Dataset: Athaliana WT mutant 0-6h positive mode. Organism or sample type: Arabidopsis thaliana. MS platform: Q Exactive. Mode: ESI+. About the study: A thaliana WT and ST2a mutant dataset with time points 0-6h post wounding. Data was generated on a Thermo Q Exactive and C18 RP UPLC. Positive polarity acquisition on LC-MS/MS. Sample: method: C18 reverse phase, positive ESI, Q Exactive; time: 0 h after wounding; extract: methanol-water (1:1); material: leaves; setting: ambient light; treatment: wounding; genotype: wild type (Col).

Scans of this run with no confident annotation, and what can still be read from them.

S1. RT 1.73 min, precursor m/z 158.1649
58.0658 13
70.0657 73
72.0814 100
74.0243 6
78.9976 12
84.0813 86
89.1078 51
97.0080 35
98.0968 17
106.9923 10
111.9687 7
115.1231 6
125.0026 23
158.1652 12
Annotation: Ion C8H20N3+, likely [M+H]+ of C8H19N3; structure open. Likely class: Organonitrogen compounds. (p = 0.85).
Structure candidates for C8H19N3 [M+H]+, most likely first: NCC=CCNCCCCN (in silico), p=0.12; N'-[3-(aziridin-1-yl)propyl]propane-1,3-diamine, NCCCNCCCN1CC1, p=0.07; not listed, p=0.81
Peak assignments: 58.0658 C3H8N+; 70.0657 C4H8N+; 72.0814 C4H10N+; 84.0813 C5H10N+; 89.1078 C4H13N2+; 98.0968 C6H12N+; 115.1231 C6H15N2+; 158.1652 C8H20N3+ precursor

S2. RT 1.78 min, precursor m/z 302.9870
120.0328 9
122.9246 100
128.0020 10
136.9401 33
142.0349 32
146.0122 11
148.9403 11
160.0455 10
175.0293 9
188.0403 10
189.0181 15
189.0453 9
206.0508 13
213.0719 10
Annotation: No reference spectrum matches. No formula scored well. Losses from the precursor: C6H12O6 to 122.9246.

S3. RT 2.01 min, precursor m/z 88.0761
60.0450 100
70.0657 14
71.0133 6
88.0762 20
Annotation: Ion C4H10NO+, likely [M+H]+ of C4H9NO; structure open. (p = 0.78).
Structure candidates for C4H9NO [M+H]+, most likely first: N-ethylacetamide, CCNC(C)=O, p=0.27; Butyramide, CCCC(N)=O, p=0.08; not listed, p=0.65
Peak assignments: 60.0450 C2H6NO+; 70.0657 C4H8N+; 88.0762 C4H10NO+ precursor

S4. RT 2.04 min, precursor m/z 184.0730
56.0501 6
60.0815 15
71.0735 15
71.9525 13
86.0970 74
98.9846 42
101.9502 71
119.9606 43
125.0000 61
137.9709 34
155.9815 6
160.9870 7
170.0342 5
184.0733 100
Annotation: Likely Phosphocholine, C[N+](C)(C)CCOP(=O)([O-])O (C5H15NO4P, [M]+). (p = 0.83).
Structure candidates for C5H14NO4P [M]+, most likely first: Phosphocholine, C[N+](C)(C)CCOP(=O)([O-])O, p=0.83; not listed, p=0.17
Peak assignments: 56.0501 C3H6N+; 60.0815 C3H10N+ protonated trimethylamine; 86.0970 C5H12N+; 98.9846 H4O4P+; 125.0000 C2H6O4P+; 184.0733 C5H15NO4P+ precursor

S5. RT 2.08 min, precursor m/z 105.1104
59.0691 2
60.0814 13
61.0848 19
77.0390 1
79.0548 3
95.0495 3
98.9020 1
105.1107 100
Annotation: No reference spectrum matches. No formula scored well. Losses from the precursor: C2H6O to 59.0691.

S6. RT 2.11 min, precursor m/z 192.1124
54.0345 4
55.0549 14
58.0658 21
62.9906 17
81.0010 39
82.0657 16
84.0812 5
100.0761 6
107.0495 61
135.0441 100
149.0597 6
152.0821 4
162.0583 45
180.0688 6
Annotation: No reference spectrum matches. No formula scored well. Small ions: 107.0495 C7H7O+, 100.0761 C5H10NO+, 82.0657 C5H8N+, 58.0658 C3H8N+, 55.0549 C4H7+.

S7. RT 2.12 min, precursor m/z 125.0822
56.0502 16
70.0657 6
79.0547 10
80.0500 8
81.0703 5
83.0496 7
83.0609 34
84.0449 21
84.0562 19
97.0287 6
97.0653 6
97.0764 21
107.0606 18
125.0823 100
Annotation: Composition C5H9N4+; not identified further.

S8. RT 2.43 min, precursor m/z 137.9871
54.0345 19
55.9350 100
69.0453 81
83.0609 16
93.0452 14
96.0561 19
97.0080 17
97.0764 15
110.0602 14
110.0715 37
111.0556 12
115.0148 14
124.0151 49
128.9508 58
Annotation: Likely iron adduct ion: FeC4H6N2+. (p = 0.96)
